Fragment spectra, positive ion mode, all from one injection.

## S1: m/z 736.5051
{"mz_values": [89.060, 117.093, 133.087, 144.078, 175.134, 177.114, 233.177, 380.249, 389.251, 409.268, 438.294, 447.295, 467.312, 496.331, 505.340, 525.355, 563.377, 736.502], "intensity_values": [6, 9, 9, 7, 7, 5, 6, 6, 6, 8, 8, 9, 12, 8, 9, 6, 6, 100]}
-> Small ions: 117.093 C6H13O2+, 89.060 C4H9O2+. Observed at 613 s.

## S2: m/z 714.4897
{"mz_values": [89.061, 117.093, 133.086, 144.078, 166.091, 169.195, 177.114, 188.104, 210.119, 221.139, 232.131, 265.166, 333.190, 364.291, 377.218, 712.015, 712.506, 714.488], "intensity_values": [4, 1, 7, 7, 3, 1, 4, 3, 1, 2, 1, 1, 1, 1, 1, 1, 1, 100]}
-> Small ions: 169.195 C12H25+, 89.061 C4H9O2+. Observed at 614 s.

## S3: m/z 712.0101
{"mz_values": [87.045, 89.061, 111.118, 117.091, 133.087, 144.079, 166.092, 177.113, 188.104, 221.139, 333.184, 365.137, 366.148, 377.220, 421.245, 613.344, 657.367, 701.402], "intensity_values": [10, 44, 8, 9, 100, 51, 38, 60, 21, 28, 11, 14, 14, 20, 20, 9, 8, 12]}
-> Small ions: 111.118 C8H15+, 89.061 C4H9O2+, 87.045 C4H7O2+. Observed at 614 s.

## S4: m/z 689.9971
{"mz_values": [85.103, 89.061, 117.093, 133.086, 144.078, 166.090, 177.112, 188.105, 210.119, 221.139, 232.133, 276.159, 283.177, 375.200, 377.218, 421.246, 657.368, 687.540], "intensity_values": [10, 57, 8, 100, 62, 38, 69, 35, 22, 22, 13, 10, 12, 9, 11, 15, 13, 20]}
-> Small ions: 89.061 C4H9O2+, 85.103 C6H13+. Observed at 615 s.

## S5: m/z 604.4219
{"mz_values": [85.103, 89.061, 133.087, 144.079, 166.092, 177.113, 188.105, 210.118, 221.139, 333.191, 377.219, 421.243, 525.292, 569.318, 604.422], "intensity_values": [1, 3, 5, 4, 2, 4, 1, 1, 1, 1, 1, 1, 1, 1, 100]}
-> Small ions: 89.061 C4H9O2+, 85.103 C6H13+. Observed at 620 s.

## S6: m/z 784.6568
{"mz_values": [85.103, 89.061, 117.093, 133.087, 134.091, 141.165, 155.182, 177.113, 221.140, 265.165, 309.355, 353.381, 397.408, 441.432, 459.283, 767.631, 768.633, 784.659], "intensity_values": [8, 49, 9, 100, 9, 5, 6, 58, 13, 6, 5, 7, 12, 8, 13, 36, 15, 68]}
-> Neutral losses: NH3 to 767.631. Small ions: 141.165 C10H21+, 117.093 C6H13O2+, 89.061 C4H9O2+, 85.103 C6H13+. Observed at 630 s.

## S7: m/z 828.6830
{"mz_values": [85.102, 89.061, 99.116, 117.092, 131.072, 133.087, 134.090, 141.165, 155.181, 177.113, 221.139, 265.168, 397.406, 441.432, 503.310, 811.659, 812.659, 828.685], "intensity_values": [8, 50, 6, 12, 5, 100, 10, 6, 6, 61, 15, 9, 11, 9, 7, 26, 7, 62], "assignment": ["C6H13+", "", "C7H15+", "C6H13O2+", "C6H11O3+", "", "", "C10H21+", "C11H23+", "", "", "", "C26H53O2+", "C28H57O3+", "C22H47O12+", "C44H91O12+", "", "C44H94NO12+ (precursor)"]}
-> Best ion formula, uncertain: C44H94NO12+. Class: Organooxygen compounds. Observed at 630 s.

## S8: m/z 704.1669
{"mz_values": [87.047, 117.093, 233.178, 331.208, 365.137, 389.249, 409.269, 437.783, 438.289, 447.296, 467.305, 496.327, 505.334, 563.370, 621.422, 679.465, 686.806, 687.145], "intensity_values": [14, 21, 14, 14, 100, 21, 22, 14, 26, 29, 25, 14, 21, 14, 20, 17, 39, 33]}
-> Neutral losses: NH3 to 687.145. Observed at 702 s.

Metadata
Species: Homo sapiens
MS platform: maXis
Preparation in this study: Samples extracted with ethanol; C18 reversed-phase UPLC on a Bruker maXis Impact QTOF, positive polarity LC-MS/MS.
Material: oral cavity swab
Method: C18 RP-UPLC maXis Impact positive mode
Clinical group: healthy late preterm infant
Tags: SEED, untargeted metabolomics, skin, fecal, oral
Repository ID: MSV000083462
